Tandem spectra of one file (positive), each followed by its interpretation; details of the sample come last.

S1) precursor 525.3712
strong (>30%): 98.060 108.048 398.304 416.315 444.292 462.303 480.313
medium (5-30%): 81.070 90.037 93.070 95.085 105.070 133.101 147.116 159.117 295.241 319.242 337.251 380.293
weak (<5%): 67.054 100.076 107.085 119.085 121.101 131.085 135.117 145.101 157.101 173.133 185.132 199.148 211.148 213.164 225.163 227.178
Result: Mass differences fit C2H7N to 480.313. Formula candidates: C29H53N2O4S+ 0.65. Under C29H53N2O4S+: assigned ions: 480.313 C27H46NO4S+, 108.048 C3H10NOS+. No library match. RT 6.0 min.

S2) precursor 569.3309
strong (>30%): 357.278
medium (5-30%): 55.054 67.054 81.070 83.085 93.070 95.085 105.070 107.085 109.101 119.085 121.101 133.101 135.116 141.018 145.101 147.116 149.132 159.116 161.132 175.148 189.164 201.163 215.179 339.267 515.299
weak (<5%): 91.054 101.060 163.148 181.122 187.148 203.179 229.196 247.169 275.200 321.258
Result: Likely CC(CCC(=O)O)C1CCC2C3C(O)CC4CC(OC5OC(C(=O)O)C(O)C(O)C5O)CCC4(C)C3CCC12C or a close isomer (C30H48O10, [M+H]+). RT 6.1 min.

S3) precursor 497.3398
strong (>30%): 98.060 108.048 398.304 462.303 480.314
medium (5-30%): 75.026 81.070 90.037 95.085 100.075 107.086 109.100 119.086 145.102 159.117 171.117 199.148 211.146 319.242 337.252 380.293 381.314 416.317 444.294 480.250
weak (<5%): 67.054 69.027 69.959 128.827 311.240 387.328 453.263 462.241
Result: Mass differences fit NH3 to 480.314, H2O + NH3 to 462.303. Fragment formulas: 480.314 C27H46NO4S+, 462.303 C27H44NO3S+, 398.304 C26H40NO2+, 108.048 C3H10NOS+. C27H49N2O4S+; most likely C27H45NO4S as [M+NH4]+. No structure assigned. Class: Steroids and steroid derivatives. RT 6.1 min.
Ranked candidates for C27H45NO4S [M+NH4]+: CC(CCC(=O)NCCS(C)=O)C1CCC2C3C(O)CC4CC(=O)CCC4(C)C3CCC12C (in silico) (0.19); other (0.81)

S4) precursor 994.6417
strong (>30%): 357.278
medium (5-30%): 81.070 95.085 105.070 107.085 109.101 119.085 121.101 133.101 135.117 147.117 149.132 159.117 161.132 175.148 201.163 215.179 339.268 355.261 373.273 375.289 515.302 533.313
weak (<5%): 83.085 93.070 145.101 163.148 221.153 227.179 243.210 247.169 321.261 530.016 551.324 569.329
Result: Small ions: 121.101 C9H13+, 95.085 C7H11+, 81.070 C6H9+. Formula: undetermined. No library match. RT 6.1 min.

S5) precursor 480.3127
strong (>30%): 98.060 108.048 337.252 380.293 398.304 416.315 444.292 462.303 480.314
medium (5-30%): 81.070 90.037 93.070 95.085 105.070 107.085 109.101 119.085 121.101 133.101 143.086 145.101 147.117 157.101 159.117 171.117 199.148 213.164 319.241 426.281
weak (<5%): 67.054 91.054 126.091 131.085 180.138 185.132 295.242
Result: Mass differences fit H2O to 462.303, 2 H2O to 444.292. Peaks explained: 462.303 C27H44NO3S+, 444.292 C27H42NO2S+, 416.315 C26H42NO3+, 398.304 C26H40NO2+, 108.048 C3H10NOS+, 98.060 C5H8NO+. Tentative composition C27H46NO4S+. RT 6.0 min.

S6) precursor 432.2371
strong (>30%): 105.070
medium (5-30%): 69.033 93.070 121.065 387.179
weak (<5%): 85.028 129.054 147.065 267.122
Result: Tentative composition C24H34NO6+. RT 6.0 min.

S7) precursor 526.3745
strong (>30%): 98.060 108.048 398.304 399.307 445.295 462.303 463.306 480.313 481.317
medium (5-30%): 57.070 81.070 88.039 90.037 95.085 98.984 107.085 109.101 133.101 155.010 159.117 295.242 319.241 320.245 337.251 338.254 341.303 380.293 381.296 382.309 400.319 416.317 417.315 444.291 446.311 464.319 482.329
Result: Mass differences fit C2H7N to 481.317. Small ions: 98.060 C5H8NO+, 95.085 C7H11+, 88.039 C3H6NO2+. Formula: undetermined. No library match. RT 6.1 min.

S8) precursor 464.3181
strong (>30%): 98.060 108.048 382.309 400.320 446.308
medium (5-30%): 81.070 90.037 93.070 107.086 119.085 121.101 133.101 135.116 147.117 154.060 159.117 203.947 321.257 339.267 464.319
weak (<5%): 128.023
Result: Mass differences fit H2O to 446.308. Tentative composition C27H46NO3S+. RT 6.1 min.
Ranked candidates for C27H47NO4S [M+H-H2O]+: CC(CCC(=O)NCCS(C)=O)C1CCC2C3C(O)CC4CC(O)CCC4(C)C3CCC12C (0.17); CC(CCC(=O)NCCS(C)=O)C1CCC2C3CC(O)C4CC(O)CCC4(C)C3CCC12C (in silico) (0.12); other (0.71)

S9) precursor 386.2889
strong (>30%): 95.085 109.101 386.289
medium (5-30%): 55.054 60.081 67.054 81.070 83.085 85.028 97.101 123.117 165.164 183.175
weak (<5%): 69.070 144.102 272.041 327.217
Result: The ion is C21H40NO5+. RT 6.1 min.

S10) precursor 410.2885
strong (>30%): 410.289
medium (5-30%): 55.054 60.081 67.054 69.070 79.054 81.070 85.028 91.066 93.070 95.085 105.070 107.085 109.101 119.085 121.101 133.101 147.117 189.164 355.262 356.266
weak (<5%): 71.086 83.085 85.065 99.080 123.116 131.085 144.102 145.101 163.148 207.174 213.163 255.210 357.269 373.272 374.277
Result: C23H40NO5+; most likely C23H39NO5 as [M+H]+. No structure assigned. This scan alone may not settle the call. RT 6.1 min.

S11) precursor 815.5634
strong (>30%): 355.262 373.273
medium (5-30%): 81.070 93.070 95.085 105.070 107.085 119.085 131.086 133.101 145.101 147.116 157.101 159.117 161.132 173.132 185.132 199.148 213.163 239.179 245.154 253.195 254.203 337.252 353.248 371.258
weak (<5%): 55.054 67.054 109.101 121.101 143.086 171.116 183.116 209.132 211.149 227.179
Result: Tentative composition C48H79O10+. This ion alone may not settle the call. RT 6.1 min.

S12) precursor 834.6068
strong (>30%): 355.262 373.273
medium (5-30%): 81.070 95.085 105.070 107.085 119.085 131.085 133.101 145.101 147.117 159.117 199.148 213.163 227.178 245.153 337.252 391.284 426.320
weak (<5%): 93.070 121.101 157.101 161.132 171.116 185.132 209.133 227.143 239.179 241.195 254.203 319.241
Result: [2M+NH4]+ of C24H40O5; best candidate, uncertain: cholic acid, CC(CCC(=O)O)C1CCC2C3C(O)CC4CC(O)CCC4(C)C3CC(O)C12C. Class: Steroids and steroid derivatives. This ion alone may not settle the call. RT 6.1 min.

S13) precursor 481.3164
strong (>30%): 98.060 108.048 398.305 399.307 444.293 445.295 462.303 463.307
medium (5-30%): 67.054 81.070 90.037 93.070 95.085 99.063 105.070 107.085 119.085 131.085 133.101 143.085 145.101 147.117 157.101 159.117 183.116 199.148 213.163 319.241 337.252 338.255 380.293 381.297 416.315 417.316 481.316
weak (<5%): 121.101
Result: Mass differences fit H2O to 463.307, 2 H2O to 445.295. Small ions: 159.117 C12H15+, 107.085 C8H11+, 98.060 C5H8NO+. Formula: undetermined. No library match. RT 6.0 min.

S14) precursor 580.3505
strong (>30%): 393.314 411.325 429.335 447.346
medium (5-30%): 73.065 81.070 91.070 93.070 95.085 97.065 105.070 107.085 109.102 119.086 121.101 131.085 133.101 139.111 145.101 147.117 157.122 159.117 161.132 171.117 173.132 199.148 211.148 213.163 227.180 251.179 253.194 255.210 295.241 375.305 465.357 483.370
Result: C28H54NO9S+; most likely C28H50O9S as [M+NH4]+. No structure assigned. RT 6.1 min.

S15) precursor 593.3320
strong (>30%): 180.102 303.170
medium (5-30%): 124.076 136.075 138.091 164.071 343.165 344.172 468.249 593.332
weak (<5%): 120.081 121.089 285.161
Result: Likely Urobilinogen, CCC1=C(C)C(Cc2[nH]c(Cc3[nH]c(CC4NC(=O)C(C)=C4CC)c(C)c3CCC(=O)O)c(CCC(=O)O)c2C)NC1=O (C33H44N4O6, [M+H]+). RT 6.1 min.
Ranked candidates for C33H44N4O6 [M+H]+: Urobilinogen, CCC1=C(C)C(Cc2[nH]c(Cc3[nH]c(CC4NC(=O)C(C)=C4CC)c(C)c3CCC(=O)O)c(CCC(=O)O)c2C)NC1=O (0.71); CCC1=C(C)C(Cc2[nH]c(Cc3[nH]c(CC4NC(=O)C(CC)=C4C)c(C)c3CCC(=O)O)c(CCC(=O)O)c2C)NC1=O (0.06); other (0.23)

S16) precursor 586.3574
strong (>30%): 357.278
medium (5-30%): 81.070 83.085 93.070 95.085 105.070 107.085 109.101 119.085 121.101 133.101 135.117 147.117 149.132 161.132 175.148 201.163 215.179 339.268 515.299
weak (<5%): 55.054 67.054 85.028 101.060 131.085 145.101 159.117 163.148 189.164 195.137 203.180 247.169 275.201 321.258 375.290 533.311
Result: Tentatively chenodeoxycholoyl-24-O-(beta-glucuronate), CC(CCC(=O)OC1OC(C(=O)O)C(O)C(O)C1O)C1CCC2C3C(O)CC4CC(O)CCC4(C)C3CCC12C or a related isomer (C30H48O10, [M+NH4]+). RT 6.1 min.
Ranked candidates for C30H48O10 [M+NH4]+: chenodeoxycholoyl-24-O-(beta-glucuronate), CC(CCC(=O)OC1OC(C(=O)O)C(O)C(O)C1O)C1CCC2C3C(O)CC4CC(O)CCC4(C)C3CCC12C (0.22); hyodeoxycholate 6-O-(beta-glucuronate), CC(CCC(=O)O)C1CCC2C3CC(OC4OC(C(=O)O)C(O)C(O)C4O)C4CC(O)CCC4(C)C3CCC12C (0.13); hyodeoxycholoyl-24-O-(beta-glucuronate), CC(CCC(=O)OC1OC(C(=O)O)C(O)C(O)C1O)C1CCC2C3CC(O)C4CC(O)CCC4(C)C3CCC12C (0.08); deoxycholoyl-24-O-(beta-glucuronate), CC(CCC(=O)OC1OC(C(=O)O)C(O)C(O)C1O)C1CCC2C3CCC4CC(O)CCC4(C)C3CC(O)C12C (0.08); CC(CCC(=O)O)C1CCC2C3C(O)CC4CC(OC5OC(C(=O)O)C(O)C(O)C5O)CCC4(C)C3CCC12C (0.06); other (0.43)

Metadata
Species: Mus musculus
MS platform: Q Exactive
Extract: 70% methanol
Material: ileum
Genotype: Baat knockout
Project: BAAT knockout mouse metabolome
Repository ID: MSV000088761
